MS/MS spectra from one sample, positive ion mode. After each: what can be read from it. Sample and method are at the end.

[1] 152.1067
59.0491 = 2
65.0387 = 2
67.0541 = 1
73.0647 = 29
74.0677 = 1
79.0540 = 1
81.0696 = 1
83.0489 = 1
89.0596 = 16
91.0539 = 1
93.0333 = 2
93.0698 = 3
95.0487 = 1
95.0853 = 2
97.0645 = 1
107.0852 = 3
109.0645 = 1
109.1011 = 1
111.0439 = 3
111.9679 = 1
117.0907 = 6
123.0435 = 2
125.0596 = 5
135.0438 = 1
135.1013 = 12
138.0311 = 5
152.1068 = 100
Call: Composition C9H14NO+; not identified further. Retention time: 184 s.

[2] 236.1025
50.0640 = 2
57.0699 = 5 C4H9+
67.0466 = 2
81.0337 = 3
89.0597 = 25
101.0596 = 5 C5H9O2+
109.1011 = 4 C8H13+
109.9102 = 4
119.9804 = 3
125.0780 = 3
138.0549 = 7 C7H8NO2+ (C4H6N2O lost)
163.1336 = 3
177.0909 = 5
178.0974 = 96 C9H12N3O+ (C2H2O2 lost)
179.1017 = 4
189.0201 = 8
191.0349 = 4
217.1947 = 5
218.1115 = 6
219.1940 = 4
236.1024 = 100 C11H14N3O3+ (precursor)
Call: Ion formula probably C11H14N3O3+. Possibly formed in the source. Retention time: 188 s.

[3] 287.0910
61.9320 = 3
62.9996 = 7
69.0700 = 35 C5H9+
98.9842 = 9
107.0489 = 9 C7H7O+
111.1168 = 21
112.9949 = 4
119.0855 = 25 C9H11+
124.9996 = 5
138.0551 = 7
140.0604 = 4
160.9760 = 6
161.0596 = 7 C10H9O2+
167.0362 = 4
207.0650 = 9 C11H11O4+ (C5H4O lost)
225.0555 = 8 C14H9O3+ (C2H6O2 lost)
239.0708 = 6 C15H11O3+ (CH4O2 lost)
242.0579 = 14
257.0804 = 100 C15H13O4+ (CH2O lost)
258.0836 = 6
269.0795 = 5 C16H13O4+ (H2O lost)
272.0701 = 6
287.0915 = 5 C16H15O5+ (precursor)
Call: Ion formula probably C16H15O5+. Retention time: 193 s.

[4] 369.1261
208.0573 = 5 C8H11NNaO4+
226.0684 = 12 C8H13NNaO5+
298.0891 = 100
299.0924 = 7
369.1257 = 57 C14H22N2NaO8+ (precursor)
Call: Ion formula probably C14H22N2NaO8+. Another ion of the same compound would help confirm this. Retention time: 187 s.

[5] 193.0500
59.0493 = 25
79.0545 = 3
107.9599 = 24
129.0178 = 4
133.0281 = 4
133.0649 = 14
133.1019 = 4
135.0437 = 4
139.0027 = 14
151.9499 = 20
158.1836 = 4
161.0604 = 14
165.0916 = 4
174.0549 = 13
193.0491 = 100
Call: Ion formula probably C10H9O4+. Another ion of the same compound would help confirm this. Retention time: 185 s.

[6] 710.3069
98.0598 = 3
116.0703 = 3
126.0547 = 6 C6H8NO2+
138.0546 = 100 C7H8NO2+
139.0580 = 3
144.0652 = 10 C6H10NO3+
162.0757 = 9 C6H12NO4+
168.0651 = 25 C8H10NO3+
186.0757 = 23
347.1437 = 22
Call: Ion formula probably C28H48N5O16+. Another ion of the same compound would help confirm this. Retention time: 181 s.

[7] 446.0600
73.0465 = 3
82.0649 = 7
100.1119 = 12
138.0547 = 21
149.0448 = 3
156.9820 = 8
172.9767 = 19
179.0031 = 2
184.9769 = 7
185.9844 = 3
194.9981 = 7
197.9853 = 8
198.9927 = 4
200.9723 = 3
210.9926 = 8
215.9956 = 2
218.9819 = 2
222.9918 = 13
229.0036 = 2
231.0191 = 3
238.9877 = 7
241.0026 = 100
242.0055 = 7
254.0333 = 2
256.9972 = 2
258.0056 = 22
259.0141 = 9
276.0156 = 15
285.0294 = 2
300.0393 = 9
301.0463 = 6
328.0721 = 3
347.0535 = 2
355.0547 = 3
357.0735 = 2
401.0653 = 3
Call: By mass alone: 100.1119 C6H14N+, 82.0649 C5H8N+. Retention time: 188 s.

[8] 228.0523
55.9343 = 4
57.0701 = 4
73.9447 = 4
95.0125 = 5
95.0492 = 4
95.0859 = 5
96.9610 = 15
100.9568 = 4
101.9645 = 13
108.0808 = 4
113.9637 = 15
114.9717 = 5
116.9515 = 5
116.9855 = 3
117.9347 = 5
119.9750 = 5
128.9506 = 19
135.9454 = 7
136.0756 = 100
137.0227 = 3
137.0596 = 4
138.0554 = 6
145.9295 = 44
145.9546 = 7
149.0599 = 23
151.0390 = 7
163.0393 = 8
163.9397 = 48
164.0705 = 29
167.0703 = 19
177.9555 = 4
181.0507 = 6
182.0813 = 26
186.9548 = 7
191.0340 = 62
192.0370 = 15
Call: Ion formula probably C9H10NO6+. A better scan would help confirm this. Much of the strong signal is not assigned to this ion. Retention time: 195 s.

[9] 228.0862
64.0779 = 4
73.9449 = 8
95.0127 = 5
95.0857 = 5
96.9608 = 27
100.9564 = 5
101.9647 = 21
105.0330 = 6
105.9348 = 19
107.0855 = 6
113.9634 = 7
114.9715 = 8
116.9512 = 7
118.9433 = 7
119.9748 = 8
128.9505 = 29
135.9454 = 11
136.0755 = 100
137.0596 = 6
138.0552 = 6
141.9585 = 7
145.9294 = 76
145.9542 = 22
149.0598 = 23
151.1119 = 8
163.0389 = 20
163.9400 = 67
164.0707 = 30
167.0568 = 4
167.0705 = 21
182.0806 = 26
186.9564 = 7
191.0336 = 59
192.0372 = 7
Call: Ion formula probably C10H14NO5+. Much of the strong signal is not assigned to this ion. Retention time: 194 s.

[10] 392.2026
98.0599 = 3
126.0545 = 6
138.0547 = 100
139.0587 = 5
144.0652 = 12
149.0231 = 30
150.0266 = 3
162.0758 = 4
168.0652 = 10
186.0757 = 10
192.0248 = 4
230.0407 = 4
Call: Tentative formulas, best first: C18H35NO4PS+ 0.08. By mass alone: 144.0652 C6H10NO3+. Retention time: 191 s.

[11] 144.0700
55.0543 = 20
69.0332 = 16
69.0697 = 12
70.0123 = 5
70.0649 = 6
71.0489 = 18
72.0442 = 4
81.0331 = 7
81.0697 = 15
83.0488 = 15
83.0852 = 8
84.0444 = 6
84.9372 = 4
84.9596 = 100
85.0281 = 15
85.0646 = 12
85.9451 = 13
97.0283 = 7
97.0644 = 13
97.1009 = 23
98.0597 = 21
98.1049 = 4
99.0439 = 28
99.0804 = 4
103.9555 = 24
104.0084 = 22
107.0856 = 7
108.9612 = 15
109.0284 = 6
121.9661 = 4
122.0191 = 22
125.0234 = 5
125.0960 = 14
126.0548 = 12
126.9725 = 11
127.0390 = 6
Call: By mass alone: 97.1009 C7H13+, 83.0852 C6H11+, 81.0697 C6H9+, 70.0649 C4H8N+, 69.0697 C5H9+. Retention time: 184 s.

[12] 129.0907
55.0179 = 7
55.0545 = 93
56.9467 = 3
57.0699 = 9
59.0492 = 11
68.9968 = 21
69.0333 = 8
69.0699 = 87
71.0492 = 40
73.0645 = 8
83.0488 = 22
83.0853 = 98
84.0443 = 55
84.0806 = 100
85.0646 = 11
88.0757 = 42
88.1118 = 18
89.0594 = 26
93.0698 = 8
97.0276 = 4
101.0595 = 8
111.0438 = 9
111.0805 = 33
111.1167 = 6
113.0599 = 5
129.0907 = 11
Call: Neutral losses: H2O to 111.0805, CH2O2 to 83.0853, C2H6O to 83.0488, C2H4O2 to 69.0699. By mass alone: 89.0594 C4H9O2+, 88.0757 C4H10NO+, 84.0806 C5H10N+, 84.0443 C4H6NO+, 83.0853 C6H11+, 69.0699 C5H9+, 59.0492 C3H7O+, 57.0699 C4H9+, 55.0545 C4H7+, 55.0179 C3H3O+. Retention time: 179 s.

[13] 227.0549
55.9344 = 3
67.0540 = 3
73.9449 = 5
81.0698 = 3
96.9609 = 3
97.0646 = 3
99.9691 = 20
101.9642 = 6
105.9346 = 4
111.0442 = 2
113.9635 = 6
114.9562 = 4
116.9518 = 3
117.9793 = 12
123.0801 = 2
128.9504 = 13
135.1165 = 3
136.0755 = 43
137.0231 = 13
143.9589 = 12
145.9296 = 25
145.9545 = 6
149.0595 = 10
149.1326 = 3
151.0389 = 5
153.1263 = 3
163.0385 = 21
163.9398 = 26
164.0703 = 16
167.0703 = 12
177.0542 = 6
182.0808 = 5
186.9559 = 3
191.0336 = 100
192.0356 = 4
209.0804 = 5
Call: Ion C10H11O6+, likely [M+H]+ of C10H10O6; structure open. Much of the strong signal is not assigned to this ion. Retention time: 195 s.

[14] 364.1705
96.0442 = 3
98.0599 = 4
116.0704 = 2
126.0548 = 8 C6H8NO2+
138.0547 = 100 C7H8NO2+
139.0581 = 4
144.0653 = 13 C6H10NO3+
162.0758 = 4
168.0653 = 10 C8H10NO3+
186.0758 = 10 C8H12NO4+
Call: Ion formula probably C14H26N3O8+. Retention time: 189 s.
Ranked candidates: CC(=O)NC1C(O)OC(CO)C(O)C1OC(C)C(=O)NC(C)C(N)=O as [M+H]+ 0.13; (anNAM)-A, CC(=O)NC1C2OCC(O2)C(O)C1OC(C)C(=O)NC(C)C(=O)O as [M+NH4]+ (in silico) 0.10; not listed 0.77

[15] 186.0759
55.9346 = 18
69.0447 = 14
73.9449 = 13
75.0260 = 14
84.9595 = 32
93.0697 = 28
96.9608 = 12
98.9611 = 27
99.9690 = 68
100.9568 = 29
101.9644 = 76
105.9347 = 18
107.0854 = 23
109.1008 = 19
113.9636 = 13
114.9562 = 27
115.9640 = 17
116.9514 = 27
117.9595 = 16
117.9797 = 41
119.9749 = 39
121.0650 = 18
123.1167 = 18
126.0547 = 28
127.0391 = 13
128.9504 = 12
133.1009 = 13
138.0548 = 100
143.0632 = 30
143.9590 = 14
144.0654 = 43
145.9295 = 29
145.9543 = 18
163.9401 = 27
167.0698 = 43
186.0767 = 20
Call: Ion formula probably C8H12NO4+. Much of the strong signal is not assigned to this ion. Retention time: 191 s.

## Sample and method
Organisms in the study include: Bacteria, Fungi
Acquired on: Q Exactive Plus
Material: wood shavings extract
Method: reverse phase LC-MS/MS, Q Exactive Plus
Extract: 50% methanol soak
Data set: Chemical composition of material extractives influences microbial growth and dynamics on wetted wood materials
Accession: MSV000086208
